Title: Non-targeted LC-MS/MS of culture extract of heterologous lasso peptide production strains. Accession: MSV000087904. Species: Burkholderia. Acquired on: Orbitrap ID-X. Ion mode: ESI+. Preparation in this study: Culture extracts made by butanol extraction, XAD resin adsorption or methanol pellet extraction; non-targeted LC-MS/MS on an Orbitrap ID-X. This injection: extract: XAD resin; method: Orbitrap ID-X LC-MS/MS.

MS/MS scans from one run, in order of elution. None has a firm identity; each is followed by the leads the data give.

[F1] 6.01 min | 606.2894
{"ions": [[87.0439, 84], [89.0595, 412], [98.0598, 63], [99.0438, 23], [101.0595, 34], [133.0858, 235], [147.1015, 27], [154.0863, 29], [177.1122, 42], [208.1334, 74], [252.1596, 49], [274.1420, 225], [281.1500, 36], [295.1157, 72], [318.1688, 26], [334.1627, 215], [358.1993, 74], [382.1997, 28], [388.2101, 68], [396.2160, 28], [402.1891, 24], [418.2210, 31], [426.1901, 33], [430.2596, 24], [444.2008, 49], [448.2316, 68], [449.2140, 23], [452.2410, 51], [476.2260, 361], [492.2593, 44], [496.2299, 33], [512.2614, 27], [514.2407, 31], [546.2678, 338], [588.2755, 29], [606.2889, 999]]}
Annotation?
Ion formula probably C29H45NNaO11+. Estimated probability 0.57.
Peak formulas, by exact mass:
  87.0439 C4H7O2+
  89.0595 C4H9O2+
  98.0598 C5H8NO+
  99.0438 C5H7O2+
  101.0595 C5H9O2+
  147.1015 C7H15O3+
  154.0863 C8H12NO2+
  177.1122 C8H17O4+
  208.1334 C12H18NO2+
  252.1596 C14H22NO3+
  274.1420 C14H21NNaO3+
  295.1157 C13H20NaO6+
  334.1627 C16H25NNaO5+
  358.1993 C19H29NNaO4+
  382.1997 C21H29NNaO4+
  388.2101 C20H31NNaO5+
  396.2160 C22H31NNaO4+
  402.1891 C20H29NNaO6+
  426.1901 C22H29NNaO6+
  430.2596 C25H36NO5+
  444.2008 C22H31NNaO7+
  449.2140 C22H34NaO8+
  452.2410 C25H35NNaO5+
  476.2260 C23H35NNaO8+
  492.2593 C26H38NO8+
  512.2614 C27H39NNaO7+
  514.2407 C26H37NNaO8+
  546.2678 C27H41NNaO9+
  606.2889 precursor
Chance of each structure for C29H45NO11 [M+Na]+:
  CC(=O)OCC1(O)C(O)C(C=CC(C)=CCC2OC(C)C(NC(=O)C=CC(C)OC(C)=O)CC2C)OC(C)(O)C1O 13%
  something else 87%

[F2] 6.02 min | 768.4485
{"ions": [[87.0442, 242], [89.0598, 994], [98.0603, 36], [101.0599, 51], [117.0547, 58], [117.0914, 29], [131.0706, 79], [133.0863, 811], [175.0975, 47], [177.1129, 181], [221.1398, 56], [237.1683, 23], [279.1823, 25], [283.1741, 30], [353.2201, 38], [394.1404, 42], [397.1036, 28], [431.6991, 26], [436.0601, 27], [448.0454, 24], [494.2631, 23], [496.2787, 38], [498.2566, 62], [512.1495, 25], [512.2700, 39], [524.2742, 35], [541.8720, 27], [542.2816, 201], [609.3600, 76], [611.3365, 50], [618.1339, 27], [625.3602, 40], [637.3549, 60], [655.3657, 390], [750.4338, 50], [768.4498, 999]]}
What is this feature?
Low-mass fragments fit 131.0706 C6H11O3+, 117.0547 C5H9O3+, 101.0599 C5H9O2+, 89.0598 C4H9O2+, 87.0442 C4H7O2+. Often a marker: 89.0598 (polyethylene glycol unit); isomers are possible. No confident formula. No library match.

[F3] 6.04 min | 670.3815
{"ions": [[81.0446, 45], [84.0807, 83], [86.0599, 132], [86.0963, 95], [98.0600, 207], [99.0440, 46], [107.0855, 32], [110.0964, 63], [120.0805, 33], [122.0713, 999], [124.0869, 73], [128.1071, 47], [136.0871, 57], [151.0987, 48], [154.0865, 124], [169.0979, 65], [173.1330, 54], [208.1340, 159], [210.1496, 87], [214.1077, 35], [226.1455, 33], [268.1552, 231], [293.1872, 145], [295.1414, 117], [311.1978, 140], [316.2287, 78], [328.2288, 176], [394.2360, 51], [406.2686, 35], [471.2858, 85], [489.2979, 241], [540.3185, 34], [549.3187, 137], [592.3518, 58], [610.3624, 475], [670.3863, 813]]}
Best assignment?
Low-mass fragments fit 173.1330 C13H17+, 154.0865 C8H12NO2+, 136.0871 C7H10N3+, 124.0869 C6H10N3+, 122.0713 C6H8N3+, 110.0964 C7H12N+, 98.0600 C5H8NO+, 86.0963 C5H12N+, 86.0599 C4H8NO+, 84.0807 C5H10N+. No confident formula. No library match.

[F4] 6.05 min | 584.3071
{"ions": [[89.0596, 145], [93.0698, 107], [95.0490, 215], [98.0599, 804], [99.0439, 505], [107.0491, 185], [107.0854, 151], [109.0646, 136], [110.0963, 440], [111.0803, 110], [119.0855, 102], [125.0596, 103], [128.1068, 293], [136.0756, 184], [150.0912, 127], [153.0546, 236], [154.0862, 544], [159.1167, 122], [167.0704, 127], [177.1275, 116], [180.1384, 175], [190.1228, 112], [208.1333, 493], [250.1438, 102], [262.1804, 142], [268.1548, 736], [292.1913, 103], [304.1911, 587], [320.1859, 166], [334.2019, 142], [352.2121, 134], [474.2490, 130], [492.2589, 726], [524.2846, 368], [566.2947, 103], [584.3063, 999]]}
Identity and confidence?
Ion C29H46NO11+, likely [M+H]+ of C29H45NO11; structure open. Estimated probability 0.84.
Peak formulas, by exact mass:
  89.0596 C4H9O2+
  93.0698 C7H9+
  95.0490 C6H7O+
  98.0599 C5H8NO+
  99.0439 C5H7O2+
  107.0491 C7H7O+
  107.0854 C8H11+
  109.0646 C7H9O+
  110.0963 C7H12N+
  111.0803 C7H11O+
  119.0855 C9H11+
  125.0596 C7H9O2+
  128.1068 C7H14NO+
  136.0756 C8H10NO+
  150.0912 C9H12NO+
  153.0546 C8H9O3+
  154.0862 C8H12NO2+
  159.1167 C12H15+
  167.0704 C9H11O3+
  177.1275 C12H17O+
  180.1384 C11H18NO+
  190.1228 C12H16NO+
  208.1333 C12H18NO2+
  250.1438 C14H20NO3+
  262.1804 C16H24NO2+
  268.1548 C14H22NO4+
  292.1913 C17H26NO3+
  304.1911 C18H26NO3+
  320.1859 C18H26NO4+
  334.2019 C19H28NO4+
  352.2121 C19H30NO5+
  474.2490 C26H36NO7+
  492.2589 C26H38NO8+
  524.2846 C27H42NO9+
  566.2947 C29H44NO10+
  584.3063 precursor

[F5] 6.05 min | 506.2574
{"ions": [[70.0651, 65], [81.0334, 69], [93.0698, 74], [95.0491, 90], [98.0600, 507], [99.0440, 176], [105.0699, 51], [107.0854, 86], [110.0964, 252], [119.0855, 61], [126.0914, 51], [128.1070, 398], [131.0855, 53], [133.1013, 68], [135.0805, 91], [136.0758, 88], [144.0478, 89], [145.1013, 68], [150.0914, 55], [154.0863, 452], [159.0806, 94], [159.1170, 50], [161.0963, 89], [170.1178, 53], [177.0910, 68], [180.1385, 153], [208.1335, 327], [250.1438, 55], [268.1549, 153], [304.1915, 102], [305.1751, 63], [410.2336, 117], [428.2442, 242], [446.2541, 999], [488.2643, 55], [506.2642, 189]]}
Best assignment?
Ion formula probably C27H40NO6S+. Estimated probability 0.56.
Peak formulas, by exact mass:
  70.0651 C4H8N+
  81.0334 C5H5O+
  93.0698 C7H9+
  95.0491 C6H7O+
  98.0600 C5H8NO+
  99.0440 C5H7O2+
  105.0699 C8H9+
  107.0854 C8H11+
  110.0964 C7H12N+
  119.0855 C9H11+
  126.0914 C7H12NO+
  128.1070 C7H14NO+
  131.0855 C10H11+
  135.0805 C9H11O+
  136.0758 C8H10NO+
  144.0478 C6H10NOS+
  145.1013 C11H13+
  150.0914 C9H12NO+
  154.0863 C8H12NO2+
  159.0806 C11H11O+
  159.1170 C12H15+
  161.0963 C11H13O+
  170.1178 C9H16NO2+
  177.0910 C11H13O2+
  180.1385 C11H18NO+
  208.1335 C12H18NO2+
  250.1438 C14H20NO3+
  268.1549 C14H22NO4+
  304.1915 C18H26NO3+
  305.1751 C18H25O4+
  410.2336 C25H32NO4+
  428.2442 C25H34NO5+
  446.2541 C25H36NO6+

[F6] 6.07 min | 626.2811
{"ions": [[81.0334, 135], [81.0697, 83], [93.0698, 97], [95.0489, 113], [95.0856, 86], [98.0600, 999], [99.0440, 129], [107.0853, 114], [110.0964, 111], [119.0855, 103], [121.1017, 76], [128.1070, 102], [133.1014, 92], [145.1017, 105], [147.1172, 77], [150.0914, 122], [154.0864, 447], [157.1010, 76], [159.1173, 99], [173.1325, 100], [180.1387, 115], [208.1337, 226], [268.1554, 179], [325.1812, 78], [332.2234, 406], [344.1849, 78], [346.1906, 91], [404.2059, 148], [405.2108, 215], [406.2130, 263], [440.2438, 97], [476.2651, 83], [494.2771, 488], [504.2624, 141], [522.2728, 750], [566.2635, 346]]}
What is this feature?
Low-mass fragments fit 173.1325 C13H17+, 159.1173 C12H15+, 157.1010 C12H13+, 154.0864 C8H12NO2+, 150.0914 C9H12NO+, 147.1172 C11H15+, 145.1017 C11H13+, 128.1070 C7H14NO+, 121.1017 C9H13+, 119.0855 C9H11+, 110.0964 C7H12N+, 107.0853 C8H11+, 99.0440 C5H7O2+, 98.0600 C5H8NO+, 95.0856 C7H11+, 93.0698 C7H9+, 81.0697 C6H9+, 81.0334 C5H5O+. No confident formula. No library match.

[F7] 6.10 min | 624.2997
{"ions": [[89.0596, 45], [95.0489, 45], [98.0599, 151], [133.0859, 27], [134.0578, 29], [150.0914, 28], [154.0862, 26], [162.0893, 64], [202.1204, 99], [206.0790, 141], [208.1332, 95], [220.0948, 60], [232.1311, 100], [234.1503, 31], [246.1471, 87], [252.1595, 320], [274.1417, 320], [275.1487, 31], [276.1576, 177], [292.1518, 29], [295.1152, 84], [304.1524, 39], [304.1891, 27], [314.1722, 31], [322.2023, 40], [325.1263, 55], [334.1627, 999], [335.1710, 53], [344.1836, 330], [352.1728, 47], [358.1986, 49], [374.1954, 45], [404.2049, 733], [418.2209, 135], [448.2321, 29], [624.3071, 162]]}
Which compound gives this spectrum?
Ion formula probably C29H47NNaO12+. Another ion of the same compound would help confirm this. Estimated probability 0.79.
Peak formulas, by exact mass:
  89.0596 C4H9O2+
  95.0489 C6H7O+
  98.0599 C5H8NO+
  162.0893 C8H13NNaO+
  202.1204 C11H17NNaO+
  206.0790 C9H13NNaO3+
  208.1332 C12H18NO2+
  220.0948 C10H15NNaO3+
  232.1311 C12H19NNaO2+
  246.1471 C13H21NNaO2+
  252.1595 C14H22NO3+
  274.1417 C14H21NNaO3+
  276.1576 C14H23NNaO3+
  295.1152 C13H20NaO6+
  325.1263 C14H22NaO7+
  334.1627 C16H25NNaO5+
  335.1710 C15H27O8+
  344.1836 C18H27NNaO4+
  352.1728 C16H27NNaO6+
  358.1986 C19H29NNaO4+
  404.2049 C20H31NNaO6+

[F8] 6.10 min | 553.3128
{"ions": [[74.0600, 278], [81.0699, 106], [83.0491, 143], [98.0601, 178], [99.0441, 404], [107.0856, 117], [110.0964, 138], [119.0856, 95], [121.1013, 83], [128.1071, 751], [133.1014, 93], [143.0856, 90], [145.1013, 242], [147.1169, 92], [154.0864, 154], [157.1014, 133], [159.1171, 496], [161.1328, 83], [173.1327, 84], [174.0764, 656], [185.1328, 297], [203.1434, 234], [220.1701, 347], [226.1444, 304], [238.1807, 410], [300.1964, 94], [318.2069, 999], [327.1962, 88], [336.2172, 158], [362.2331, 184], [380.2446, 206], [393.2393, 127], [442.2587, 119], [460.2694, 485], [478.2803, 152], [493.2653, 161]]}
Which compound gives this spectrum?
Ion C28H45N2O9+, likely [M+H]+ of C28H44N2O9; structure open. Estimated probability 0.85.
Peak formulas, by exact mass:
  74.0600 C3H8NO+
  81.0699 C6H9+
  83.0491 C5H7O+
  98.0601 C5H8NO+
  99.0441 C5H7O2+
  107.0856 C8H11+
  110.0964 C7H12N+
  119.0856 C9H11+
  121.1013 C9H13+
  128.1071 C7H14NO+
  143.0856 C11H11+
  145.1013 C11H13+
  147.1169 C11H15+
  154.0864 C8H12NO2+
  157.1014 C12H13+
  159.1171 C12H15+
  161.1328 C12H17+
  173.1327 C13H17+
  174.0764 C7H12NO4+
  185.1328 C14H17+
  203.1434 C14H19O+
  220.1701 C14H22NO+
  226.1444 C12H20NO3+
  238.1807 C14H24NO2+
  300.1964 C19H26NO2+
  318.2069 C19H28NO3+
  327.1962 C21H27O3+
  336.2172 C19H30NO4+
  362.2331 C21H32NO4+
  380.2446 C21H34NO5+
  393.2393 C21H33N2O5+
  442.2587 C26H36NO5+
  460.2694 C26H38NO6+
  478.2803 C26H40NO7+
  493.2653 C26H39NO8+•

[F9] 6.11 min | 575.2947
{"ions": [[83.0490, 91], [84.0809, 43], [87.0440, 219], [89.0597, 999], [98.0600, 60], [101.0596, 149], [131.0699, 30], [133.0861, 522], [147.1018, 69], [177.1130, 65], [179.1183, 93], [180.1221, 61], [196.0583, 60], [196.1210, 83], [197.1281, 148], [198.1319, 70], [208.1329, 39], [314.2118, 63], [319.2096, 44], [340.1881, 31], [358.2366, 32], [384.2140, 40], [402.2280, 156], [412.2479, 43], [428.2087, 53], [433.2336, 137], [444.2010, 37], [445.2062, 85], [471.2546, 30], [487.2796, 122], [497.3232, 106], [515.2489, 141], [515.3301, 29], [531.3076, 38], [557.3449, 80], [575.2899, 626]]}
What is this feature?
Low-mass fragments fit 147.1018 C7H15O3+, 101.0596 C5H9O2+, 98.0600 C5H8NO+, 89.0597 C4H9O2+, 87.0440 C4H7O2+, 83.0490 C5H7O+. Often a marker: 89.0597 (polyethylene glycol unit); isomers are possible. No confident formula. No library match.

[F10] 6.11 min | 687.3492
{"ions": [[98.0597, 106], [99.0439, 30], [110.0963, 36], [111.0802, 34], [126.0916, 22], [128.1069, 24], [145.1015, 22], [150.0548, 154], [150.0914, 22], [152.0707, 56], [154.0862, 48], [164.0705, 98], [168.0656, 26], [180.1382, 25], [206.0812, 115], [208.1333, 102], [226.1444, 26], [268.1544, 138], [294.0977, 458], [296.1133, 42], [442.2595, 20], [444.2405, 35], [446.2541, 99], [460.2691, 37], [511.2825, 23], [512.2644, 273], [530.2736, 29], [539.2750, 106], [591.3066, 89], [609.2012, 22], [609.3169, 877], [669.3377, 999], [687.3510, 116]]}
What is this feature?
Neutral losses: H2O to 669.3377. Candidate ion formulas, none certain: C36H51N2O11+ (100% of fragment height). Top candidate: [M+H]+ of C36H50N2O11. If C36H51N2O11+: fragments: 669.3377 C36H49N2O10+, 609.3169 C34H45N2O8+, 591.3066 C34H43N2O7+, 539.2750 C30H39N2O7+, 512.2644 C29H38NO7+, 446.2541 C25H36NO6+, 296.1133 C14H18NO6+, 294.0977 C14H16NO6+, 268.1544 C14H22NO4+, 208.1333 C12H18NO2+, 206.0812 C11H12NO3+, 164.0705 C9H10NO2+, 154.0862 C8H12NO2+, 152.0707 C8H10NO2+, 150.0548 C8H8NO2+, 98.0597 C5H8NO+. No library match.

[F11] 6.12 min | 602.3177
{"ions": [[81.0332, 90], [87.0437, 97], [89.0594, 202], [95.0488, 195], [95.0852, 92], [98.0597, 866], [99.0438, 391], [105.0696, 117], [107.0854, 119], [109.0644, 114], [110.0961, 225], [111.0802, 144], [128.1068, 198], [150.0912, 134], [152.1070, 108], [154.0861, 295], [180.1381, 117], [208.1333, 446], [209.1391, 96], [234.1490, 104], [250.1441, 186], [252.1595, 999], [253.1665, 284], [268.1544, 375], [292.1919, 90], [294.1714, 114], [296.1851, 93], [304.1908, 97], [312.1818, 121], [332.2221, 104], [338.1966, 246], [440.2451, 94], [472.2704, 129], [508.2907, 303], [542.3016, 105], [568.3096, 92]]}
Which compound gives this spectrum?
Ion formula probably C29H48NO12+. Estimated probability 0.81.
Peak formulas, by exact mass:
  81.0332 C5H5O+
  87.0437 C4H7O2+
  89.0594 C4H9O2+
  95.0488 C6H7O+
  95.0852 C7H11+
  98.0597 C5H8NO+
  99.0438 C5H7O2+
  105.0696 C8H9+
  107.0854 C8H11+
  109.0644 C7H9O+
  110.0961 C7H12N+
  111.0802 C7H11O+
  128.1068 C7H14NO+
  150.0912 C9H12NO+
  152.1070 C9H14NO+
  154.0861 C8H12NO2+
  180.1381 C11H18NO+
  208.1333 C12H18NO2+
  234.1490 C14H20NO2+
  250.1441 C14H20NO3+
  252.1595 C14H22NO3+
  253.1665 C14H23NO3+•
  268.1544 C14H22NO4+
  292.1919 C17H26NO3+
  294.1714 C16H24NO4+
  296.1851 C16H26NO4+
  304.1908 C18H26NO3+
  312.1818 C16H26NO5+
  332.2221 C20H30NO3+
  338.1966 C18H28NO5+
  440.2451 C26H34NO5+
  472.2704 C27H38NO6+
  508.2907 C27H42NO8+

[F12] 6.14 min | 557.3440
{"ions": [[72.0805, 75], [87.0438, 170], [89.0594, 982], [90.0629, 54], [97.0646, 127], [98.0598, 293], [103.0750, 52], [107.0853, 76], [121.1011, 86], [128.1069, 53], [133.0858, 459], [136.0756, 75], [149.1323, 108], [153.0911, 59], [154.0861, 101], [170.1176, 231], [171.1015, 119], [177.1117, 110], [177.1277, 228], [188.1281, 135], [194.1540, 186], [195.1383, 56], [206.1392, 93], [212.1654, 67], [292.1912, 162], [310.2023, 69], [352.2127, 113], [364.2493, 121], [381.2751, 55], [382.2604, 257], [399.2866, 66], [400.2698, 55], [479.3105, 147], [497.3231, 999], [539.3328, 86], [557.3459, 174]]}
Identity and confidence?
Ion formula probably C28H49N2O9+. Estimated probability 0.79.
Peak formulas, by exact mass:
  72.0805 C4H10N+
  87.0438 C4H7O2+
  89.0594 C4H9O2+
  97.0646 C6H9O+
  98.0598 C5H8NO+
  103.0750 C5H11O2+
  107.0853 C8H11+
  121.1011 C9H13+
  128.1069 C7H14NO+
  136.0756 C8H10NO+
  149.1323 C11H17+
  153.0911 C9H13O2+
  154.0861 C8H12NO2+
  170.1176 C9H16NO2+
  171.1015 C9H15O3+
  177.1117 C8H17O4+
  177.1277 C12H17O+
  188.1281 C9H18NO3+
  194.1540 C12H20NO+
  195.1383 C12H19O2+
  206.1392 C9H20NO4+
  212.1654 C12H22NO2+
  292.1912 C17H26NO3+
  310.2023 C17H28NO4+
  352.2127 C19H30NO5+
  364.2493 C21H34NO4+
  381.2751 C21H37N2O4+
  382.2604 C21H36NO5+
  399.2866 C21H39N2O5+
  400.2698 C21H38NO6+
  479.3105 C26H43N2O6+
  497.3231 C26H45N2O7+
  539.3328 C28H47N2O8+
  557.3459 precursor

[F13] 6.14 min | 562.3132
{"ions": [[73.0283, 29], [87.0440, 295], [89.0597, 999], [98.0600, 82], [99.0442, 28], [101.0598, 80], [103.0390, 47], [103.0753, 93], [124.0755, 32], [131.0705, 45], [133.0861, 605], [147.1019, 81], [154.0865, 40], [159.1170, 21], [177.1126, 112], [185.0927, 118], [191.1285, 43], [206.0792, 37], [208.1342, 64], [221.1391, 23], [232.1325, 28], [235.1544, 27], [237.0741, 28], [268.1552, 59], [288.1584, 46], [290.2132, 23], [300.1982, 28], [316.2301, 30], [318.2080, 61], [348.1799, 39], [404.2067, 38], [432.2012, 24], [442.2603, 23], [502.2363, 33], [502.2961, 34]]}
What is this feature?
Low-mass fragments fit 147.1019 C7H15O3+, 103.0753 C5H11O2+, 101.0598 C5H9O2+, 98.0600 C5H8NO+, 89.0597 C4H9O2+, 87.0440 C4H7O2+. Often a marker: 89.0597 (polyethylene glycol unit); isomers are possible. Candidate ion formulas, none certain: C29H44N3O8+ (100% of fragment height). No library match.

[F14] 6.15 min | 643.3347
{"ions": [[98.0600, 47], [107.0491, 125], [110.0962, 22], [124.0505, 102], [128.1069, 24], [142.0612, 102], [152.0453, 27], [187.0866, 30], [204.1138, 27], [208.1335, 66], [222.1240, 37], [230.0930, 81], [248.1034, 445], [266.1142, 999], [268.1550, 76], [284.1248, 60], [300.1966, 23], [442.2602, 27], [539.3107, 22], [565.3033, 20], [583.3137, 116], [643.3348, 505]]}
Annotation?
Ion formula probably C33H47N4O9+. Estimated probability 0.59.
Peak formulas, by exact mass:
  98.0600 C5H8NO+
  107.0491 C7H7O+
  124.0505 C5H6N3O+
  142.0612 C5H8N3O2+
  208.1335 C12H18NO2+
  230.0930 C12H12N3O2+
  248.1034 C12H14N3O3+
  266.1142 C12H16N3O4+
  268.1550 C14H22NO4+
  284.1248 C12H18N3O5+
  583.3137 C31H43N4O7+
  643.3348 precursor

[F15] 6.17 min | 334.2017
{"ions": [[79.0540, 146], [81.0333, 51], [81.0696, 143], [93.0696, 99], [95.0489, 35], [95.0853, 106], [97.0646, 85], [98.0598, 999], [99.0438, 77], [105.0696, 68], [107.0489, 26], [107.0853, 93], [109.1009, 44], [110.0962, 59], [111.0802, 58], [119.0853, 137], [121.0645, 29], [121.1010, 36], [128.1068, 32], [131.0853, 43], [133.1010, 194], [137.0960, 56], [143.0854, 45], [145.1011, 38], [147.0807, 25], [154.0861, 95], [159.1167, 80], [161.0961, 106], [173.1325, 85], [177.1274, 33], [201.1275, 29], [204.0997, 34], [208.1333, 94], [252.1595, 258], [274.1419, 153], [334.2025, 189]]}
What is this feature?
Ion C19H28NO4+, likely [M+H]+ of C19H27NO4; structure open. Estimated probability 0.76.
Peak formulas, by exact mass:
  79.0540 C6H7+
  81.0333 C5H5O+
  81.0696 C6H9+
  93.0696 C7H9+
  95.0853 C7H11+
  97.0646 C6H9O+
  98.0598 C5H8NO+
  99.0438 C5H7O2+
  105.0696 C8H9+
  107.0853 C8H11+
  109.1009 C8H13+
  110.0962 C7H12N+
  111.0802 C7H11O+
  119.0853 C9H11+
  131.0853 C10H11+
  137.0960 C9H13O+
  143.0854 C11H11+
  154.0861 C8H12NO2+
  159.1167 C12H15+
  161.0961 C11H13O+
  173.1325 C13H17+
  208.1333 C12H18NO2+
  252.1595 C14H22NO3+
  334.2025 precursor

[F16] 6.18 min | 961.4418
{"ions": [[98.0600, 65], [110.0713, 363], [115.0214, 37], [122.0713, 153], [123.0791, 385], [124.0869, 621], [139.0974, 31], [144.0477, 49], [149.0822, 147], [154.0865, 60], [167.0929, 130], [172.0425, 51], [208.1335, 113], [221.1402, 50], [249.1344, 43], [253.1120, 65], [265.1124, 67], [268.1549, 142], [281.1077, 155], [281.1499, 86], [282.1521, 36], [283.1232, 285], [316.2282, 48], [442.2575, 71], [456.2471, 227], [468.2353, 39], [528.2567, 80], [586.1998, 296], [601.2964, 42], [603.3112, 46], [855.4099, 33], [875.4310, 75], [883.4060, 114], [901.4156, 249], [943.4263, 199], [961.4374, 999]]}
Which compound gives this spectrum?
Low-mass fragments fit 167.0929 C7H11N4O+, 154.0865 C8H12NO2+, 149.0822 C7H9N4+, 139.0974 C6H11N4+, 124.0869 C6H10N3+, 122.0713 C6H8N3+, 110.0713 C5H8N3+, 98.0600 C5H8NO+. Often a marker: 110.0713 (histidine immonium); isomers are possible. No confident formula. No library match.
